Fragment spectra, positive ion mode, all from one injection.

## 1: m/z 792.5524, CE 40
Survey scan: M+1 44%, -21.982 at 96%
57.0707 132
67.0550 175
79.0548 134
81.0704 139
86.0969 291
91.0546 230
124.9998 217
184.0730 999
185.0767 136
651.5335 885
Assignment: Ion formula probably C45H79NO8P+. Likely class: Glycerophospholipids. Elutes at 10.2 min.
Fragment ions: m/z 57.0707 C4H9+; m/z 67.0550 C5H7+; m/z 79.0548 C6H7+; m/z 81.0704 C6H9+; m/z 86.0969 C5H12N+; m/z 91.0546 C7H7+; m/z 124.9998 C2H6O4P+

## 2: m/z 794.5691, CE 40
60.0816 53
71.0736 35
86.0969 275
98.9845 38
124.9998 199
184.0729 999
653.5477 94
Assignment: Ion formula probably C45H81NO8P+. The spectrum may be mixed. Elutes at 10.2 min.
Fragment ions: m/z 60.0816 C3H10N+; m/z 86.0969 C5H12N+; m/z 124.9998 C2H6O4P+

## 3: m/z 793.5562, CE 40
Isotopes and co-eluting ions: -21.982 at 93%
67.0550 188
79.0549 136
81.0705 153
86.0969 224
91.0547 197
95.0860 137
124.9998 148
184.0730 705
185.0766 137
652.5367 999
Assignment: Ion formula probably C45H79NO8P+. Likely class: Glycerophospholipids. The selected precursor is its M+1 isotope peak. Elutes at 10.2 min.

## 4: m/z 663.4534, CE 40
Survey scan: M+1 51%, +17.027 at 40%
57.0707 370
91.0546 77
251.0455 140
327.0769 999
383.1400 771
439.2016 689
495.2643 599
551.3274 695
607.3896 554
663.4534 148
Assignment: By mass alone: 91.0546 C7H7+, 57.0707 C4H9+. Elutes at 10.3 min.

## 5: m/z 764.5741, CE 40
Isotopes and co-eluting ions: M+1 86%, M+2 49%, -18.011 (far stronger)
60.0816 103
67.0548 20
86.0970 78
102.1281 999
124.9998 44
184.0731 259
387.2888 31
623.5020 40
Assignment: By mass alone: 102.1281 C6H16N+, 86.0970 C5H12N+, 60.0816 C3H10N+. Elutes at 10.3 min.

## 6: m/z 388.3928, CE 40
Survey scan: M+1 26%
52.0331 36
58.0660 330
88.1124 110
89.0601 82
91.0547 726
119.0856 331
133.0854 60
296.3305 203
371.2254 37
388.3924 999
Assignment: [M]+ of C27H50N; probably N-Benzyldimethylstearyl ammonium, CCCCCCCCCCCCCCCCCC[N+](C)(C)Cc1ccccc1 or a near isomer. Likely class: Benzene and substituted derivatives. Elutes at 10.3 min.
Possible structures for C27H50N [M]+ (probability): N-Benzyldimethylstearyl ammonium, CCCCCCCCCCCCCCCCCC[N+](C)(C)Cc1ccccc1: 80%; hexadecyl-dimethyl-(1-phenylpropan-2-yl)azanium, CCCCCCCCCCCCCCCC[N+](C)(C)C(C)Cc1ccccc1: 12%; not listed: 8%
Fragment ions: m/z 58.0660 C3H8N+; m/z 88.1124 C5H14N+; m/z 91.0547 C7H7+; m/z 119.0856 C9H11+; m/z 296.3305 C20H42N+; m/z 388.3924 precursor

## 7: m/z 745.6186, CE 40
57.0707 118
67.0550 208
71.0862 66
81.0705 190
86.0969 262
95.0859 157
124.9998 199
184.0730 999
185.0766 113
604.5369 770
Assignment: Likely the lipid SM 37:1;O2 (C42H85N2O6P, [M+H]+). The spectrum may be mixed. Elutes at 10.4 min.
Fragment ions: m/z 57.0707 C4H9+; m/z 67.0550 C5H7+; m/z 71.0862 C5H11+; m/z 81.0705 C6H9+; m/z 86.0969 C5H12N+; m/z 95.0859 C7H11+; m/z 124.9998 C2H6O4P+

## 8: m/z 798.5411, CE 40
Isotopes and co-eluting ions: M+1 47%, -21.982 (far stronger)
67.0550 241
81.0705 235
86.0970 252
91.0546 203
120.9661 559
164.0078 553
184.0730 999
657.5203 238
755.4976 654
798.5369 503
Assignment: By mass alone: 91.0546 C7H7+, 86.0970 C5H12N+, 81.0705 C6H9+, 67.0550 C5H7+. Commonly read as 91.0546 (benzyl or tropylium), though other structures fit. Elutes at 10.5 min.

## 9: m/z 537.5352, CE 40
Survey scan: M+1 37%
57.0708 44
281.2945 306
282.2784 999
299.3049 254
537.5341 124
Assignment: [M+H]+ of C34H68N2O2; a weak lead is N-[2-(hexadecanoylamino)ethyl]hexadecanamide, CCCCCCCCCCCCCCCC(=O)NCCNC(=O)CCCCCCCCCCCCCCC or something close to it. Likely class: Fatty Acyls. Elutes at 10.5 min.
Possible structures for C34H68N2O2 [M+H]+ (probability): N-[2-(hexadecanoylamino)ethyl]hexadecanamide, CCCCCCCCCCCCCCCC(=O)NCCNC(=O)CCCCCCCCCCCCCCC: 47%; 2-hexyl-N-[2-(2-hexyldecanoylamino)ethyl]decanamide, CCCCCCCCC(CCCCCC)C(=O)NCCNC(=O)C(CCCCCC)CCCCCCCC: 4%; not listed: 49%
Fragment ions: m/z 57.0708 C4H9+; m/z 281.2945 C18H37N2+; m/z 282.2784 C18H36NO+; m/z 299.3049 C18H39N2O+; m/z 537.5341 precursor

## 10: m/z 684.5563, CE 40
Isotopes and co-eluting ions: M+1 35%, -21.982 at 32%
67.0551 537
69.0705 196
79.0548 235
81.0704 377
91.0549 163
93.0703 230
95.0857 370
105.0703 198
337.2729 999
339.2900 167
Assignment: Ion C43H74NO5+, likely [M+NH4]+ of C43H70O5; structure open. Likely class: Glycerolipids. Elutes at 10.5 min.
Fragment ions: m/z 67.0551 C5H7+; m/z 69.0705 C5H9+; m/z 79.0548 C6H7+; m/z 81.0704 C6H9+; m/z 91.0549 C7H7+; m/z 93.0703 C7H9+; m/z 95.0857 C7H11+; m/z 105.0703 C8H9+; m/z 337.2729 C21H37O3+; m/z 339.2900 C21H39O3+

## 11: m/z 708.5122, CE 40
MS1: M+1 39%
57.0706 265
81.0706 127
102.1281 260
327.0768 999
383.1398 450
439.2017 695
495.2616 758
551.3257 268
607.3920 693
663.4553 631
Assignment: Losses from the precursor: C2H7N to 663.4553. By mass alone: 102.1281 C6H16N+, 81.0706 C6H9+, 57.0706 C4H9+. Elutes at 10.5 min.

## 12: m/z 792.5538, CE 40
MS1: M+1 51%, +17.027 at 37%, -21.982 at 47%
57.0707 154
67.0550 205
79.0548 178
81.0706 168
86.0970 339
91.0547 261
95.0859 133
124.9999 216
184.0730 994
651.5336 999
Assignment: Ion formula probably C45H79NO8P+. Likely class: Glycerophospholipids. Elutes at 10.5 min.
Fragment ions: m/z 57.0707 C4H9+; m/z 67.0550 C5H7+; m/z 79.0548 C6H7+; m/z 81.0706 C6H9+; m/z 86.0970 C5H12N+; m/z 91.0547 C7H7+; m/z 95.0859 C7H11+; m/z 124.9999 C2H6O4P+

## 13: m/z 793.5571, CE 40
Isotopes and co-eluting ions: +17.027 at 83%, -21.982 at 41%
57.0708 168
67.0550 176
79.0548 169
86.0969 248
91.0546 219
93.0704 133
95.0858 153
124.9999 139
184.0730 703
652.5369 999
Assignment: Ion formula probably C45H79NO8P+. Likely class: Glycerophospholipids. The selected precursor is its M+1 isotope peak. Elutes at 10.5 min.

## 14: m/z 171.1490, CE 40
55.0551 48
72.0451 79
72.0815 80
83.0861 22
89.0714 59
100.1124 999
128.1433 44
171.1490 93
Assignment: Ion C9H19N2O+, likely [M+H]+ of C9H18N2O; structure open. The spectrum may be mixed. Elutes at 10.5 min.
Possible structures for C9H18N2O [M+H]+ (probability): 2-amino-N-cyclohexylpropanamide, CC(N)C(=O)NC1CCCCC1: 21%; not listed: 79%
Fragment ions: m/z 55.0551 C4H7+; m/z 72.0451 C3H6NO+; m/z 72.0815 C4H10N+; m/z 89.0714 C3H9N2O+; m/z 100.1124 C6H14N+; m/z 128.1433 C8H18N+; m/z 171.1490 precursor

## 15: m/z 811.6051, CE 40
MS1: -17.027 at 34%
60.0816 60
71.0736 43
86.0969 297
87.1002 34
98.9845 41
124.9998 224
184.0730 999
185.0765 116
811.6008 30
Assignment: Likely the lipid PC 38:4 (C46H84NO8P, [M+H]+). The selected precursor is its M+1 isotope peak. Elutes at 10.5 min.

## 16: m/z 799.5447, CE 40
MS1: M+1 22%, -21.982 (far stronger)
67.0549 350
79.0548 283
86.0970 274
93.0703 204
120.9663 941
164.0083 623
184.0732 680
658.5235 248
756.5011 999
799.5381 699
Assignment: Ion formula probably C45H78NNaO7P+. Likely class: Glycerophospholipids. The selected precursor is its M+1 isotope peak. Elutes at 10.5 min.

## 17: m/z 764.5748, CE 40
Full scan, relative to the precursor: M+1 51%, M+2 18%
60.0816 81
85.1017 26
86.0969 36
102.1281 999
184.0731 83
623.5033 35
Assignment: By mass alone: 102.1281 C6H16N+, 60.0816 C3H10N+. Elutes at 10.6 min.

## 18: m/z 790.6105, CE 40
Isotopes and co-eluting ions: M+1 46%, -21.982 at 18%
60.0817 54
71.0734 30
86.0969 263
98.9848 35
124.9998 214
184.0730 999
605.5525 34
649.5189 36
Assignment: Ion formula probably C45H86NNaO6P+. Another ion of the same compound would help confirm this. Elutes at 10.6 min.
Fragment ions: m/z 60.0817 C3H10N+; m/z 86.0969 C5H12N+

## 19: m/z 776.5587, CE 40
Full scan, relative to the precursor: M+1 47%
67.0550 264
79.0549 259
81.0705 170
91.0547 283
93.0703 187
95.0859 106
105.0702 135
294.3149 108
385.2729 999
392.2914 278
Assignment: Ion formula probably C45H79NO7P+. Likely class: Glycerophospholipids. Elutes at 10.6 min.
Fragment ions: m/z 67.0550 C5H7+; m/z 79.0549 C6H7+; m/z 81.0705 C6H9+; m/z 91.0547 C7H7+; m/z 93.0703 C7H9+; m/z 95.0859 C7H11+; m/z 105.0702 C8H9+; m/z 294.3149 C20H40N+; m/z 392.2914 C20H43NO4P+

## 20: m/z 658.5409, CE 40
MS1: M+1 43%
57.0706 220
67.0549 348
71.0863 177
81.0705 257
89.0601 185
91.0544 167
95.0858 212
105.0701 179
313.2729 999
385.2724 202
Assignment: Ion C41H72NO5+, likely [M+NH4]+ of C41H68O5; structure open. Likely class: Glycerolipids. Elutes at 10.7 min.
Fragment ions: m/z 57.0706 C4H9+; m/z 67.0549 C5H7+; m/z 71.0863 C5H11+; m/z 81.0705 C6H9+; m/z 91.0544 C7H7+; m/z 95.0858 C7H11+; m/z 105.0701 C8H9+; m/z 313.2729 C19H37O3+; m/z 385.2724 C25H37O3+

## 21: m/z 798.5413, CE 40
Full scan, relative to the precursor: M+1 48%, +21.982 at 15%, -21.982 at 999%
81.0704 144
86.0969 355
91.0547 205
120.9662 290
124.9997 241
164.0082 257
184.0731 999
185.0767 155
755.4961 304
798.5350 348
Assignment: Ion formula probably C45H78NNaO7P+. Likely class: Glycerophospholipids. A better scan would help confirm this. Elutes at 10.7 min.
Fragment ions: m/z 81.0704 C6H9+; m/z 86.0969 C5H12N+; m/z 91.0547 C7H7+; m/z 164.0082 C2H8NNaO4P+; m/z 755.4961 C43H73NaO7P+; m/z 798.5350 precursor

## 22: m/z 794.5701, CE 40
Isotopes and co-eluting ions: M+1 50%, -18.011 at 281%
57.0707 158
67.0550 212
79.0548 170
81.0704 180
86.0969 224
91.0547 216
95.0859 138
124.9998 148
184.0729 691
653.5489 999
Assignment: The ion is C45H81NO8P+. Likely class: Glycerophospholipids. Elutes at 10.8 min.
Fragment ions: m/z 57.0707 C4H9+; m/z 67.0550 C5H7+; m/z 79.0548 C6H7+; m/z 81.0704 C6H9+; m/z 86.0969 C5H12N+; m/z 91.0547 C7H7+; m/z 95.0859 C7H11+; m/z 124.9998 C2H6O4P+

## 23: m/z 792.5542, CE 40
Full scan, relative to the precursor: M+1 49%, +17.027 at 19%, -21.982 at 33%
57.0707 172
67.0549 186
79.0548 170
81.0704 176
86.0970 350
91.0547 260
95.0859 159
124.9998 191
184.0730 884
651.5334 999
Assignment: Ion formula probably C45H79NO8P+. Likely class: Glycerophospholipids. Elutes at 10.8 min.
Fragment ions: m/z 57.0707 C4H9+; m/z 67.0549 C5H7+; m/z 79.0548 C6H7+; m/z 81.0704 C6H9+; m/z 86.0970 C5H12N+; m/z 91.0547 C7H7+; m/z 95.0859 C7H11+; m/z 124.9998 C2H6O4P+

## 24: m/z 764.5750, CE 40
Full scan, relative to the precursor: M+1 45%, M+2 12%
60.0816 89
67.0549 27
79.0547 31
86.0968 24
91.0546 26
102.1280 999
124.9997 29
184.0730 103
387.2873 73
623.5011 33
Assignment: By mass alone: 102.1280 C6H16N+, 60.0816 C3H10N+. Elutes at 10.8 min.

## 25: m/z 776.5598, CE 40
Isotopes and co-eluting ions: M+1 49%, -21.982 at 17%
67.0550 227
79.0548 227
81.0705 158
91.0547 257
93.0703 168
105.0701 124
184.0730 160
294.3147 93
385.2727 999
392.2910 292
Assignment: Ion formula probably C45H79NO7P+. Likely class: Glycerophospholipids. Elutes at 10.9 min.
Fragment ions: m/z 67.0550 C5H7+; m/z 79.0548 C6H7+; m/z 81.0705 C6H9+; m/z 91.0547 C7H7+; m/z 93.0703 C7H9+; m/z 105.0701 C8H9+; m/z 294.3147 C20H40N+; m/z 392.2910 C20H43NO4P+

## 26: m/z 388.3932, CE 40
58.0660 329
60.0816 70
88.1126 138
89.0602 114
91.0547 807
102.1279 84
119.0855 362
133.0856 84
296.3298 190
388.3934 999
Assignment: [M]+ of C27H50N; probably N-Benzyldimethylstearyl ammonium, CCCCCCCCCCCCCCCCCC[N+](C)(C)Cc1ccccc1 or a near isomer. Likely class: Benzene and substituted derivatives. The spectrum may be mixed. Elutes at 10.9 min.
Possible structures for C27H50N [M]+ (probability): N-Benzyldimethylstearyl ammonium, CCCCCCCCCCCCCCCCCC[N+](C)(C)Cc1ccccc1: 80%; hexadecyl-dimethyl-(1-phenylpropan-2-yl)azanium, CCCCCCCCCCCCCCCC[N+](C)(C)C(C)Cc1ccccc1: 12%; not listed: 8%
Fragment ions: m/z 58.0660 C3H8N+; m/z 60.0816 C3H10N+; m/z 88.1126 C5H14N+; m/z 91.0547 C7H7+; m/z 102.1279 C6H16N+; m/z 119.0855 C9H11+; m/z 388.3934 precursor

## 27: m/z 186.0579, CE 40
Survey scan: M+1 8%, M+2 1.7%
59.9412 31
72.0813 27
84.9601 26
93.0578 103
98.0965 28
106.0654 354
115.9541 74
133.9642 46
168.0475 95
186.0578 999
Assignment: Ion formula probably C8H12NO2S+. This spectrum alone may not be enough to confirm it. Elutes at 11.0 min.
Fragment ions: m/z 72.0813 C4H10N+; m/z 93.0578 C6H7N+•; m/z 98.0965 C6H12N+; m/z 106.0654 C7H8N+; m/z 168.0475 C8H10NOS+; m/z 186.0578 precursor

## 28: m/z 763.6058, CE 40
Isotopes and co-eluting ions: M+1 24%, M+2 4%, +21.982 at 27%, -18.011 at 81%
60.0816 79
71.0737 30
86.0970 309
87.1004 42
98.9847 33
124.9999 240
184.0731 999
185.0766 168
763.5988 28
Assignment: Likely the lipid PC 34:0 (C42H84NO8P, [M+H]+). The selected precursor is its M+1 isotope peak. Elutes at 11.0 min.

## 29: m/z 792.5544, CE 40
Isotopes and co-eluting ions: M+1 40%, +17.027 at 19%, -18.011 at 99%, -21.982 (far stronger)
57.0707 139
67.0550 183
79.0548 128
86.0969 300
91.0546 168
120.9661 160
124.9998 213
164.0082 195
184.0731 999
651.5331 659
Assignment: Ion formula probably C45H79NO8P+. Likely class: Glycerophospholipids. Elutes at 11.1 min.
Fragment ions: m/z 57.0707 C4H9+; m/z 67.0550 C5H7+; m/z 79.0548 C6H7+; m/z 86.0969 C5H12N+; m/z 91.0546 C7H7+; m/z 124.9998 C2H6O4P+

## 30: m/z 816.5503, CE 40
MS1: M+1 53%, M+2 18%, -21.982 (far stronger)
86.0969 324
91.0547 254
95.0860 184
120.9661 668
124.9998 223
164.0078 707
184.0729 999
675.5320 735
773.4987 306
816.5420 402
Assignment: Ion formula probably C45H80NNaO8P+. Likely class: Glycerophospholipids. Elutes at 11.1 min.
Fragment ions: m/z 86.0969 C5H12N+; m/z 91.0547 C7H7+; m/z 95.0860 C7H11+; m/z 164.0078 C2H8NNaO4P+; m/z 773.4987 C42H73NNaO8P+•

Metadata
Species: Mus musculus
Instrument: Thermo Q Exactive Plus Orbitrap
Time: 2 weeks post-surgery
Method: positive ion mode, reversed phase C18
Genotype: Fgf21 floxed control (wild type)
Material: heart
Treatment: transverse aortic constriction
This injection: sample source: Heart
Title: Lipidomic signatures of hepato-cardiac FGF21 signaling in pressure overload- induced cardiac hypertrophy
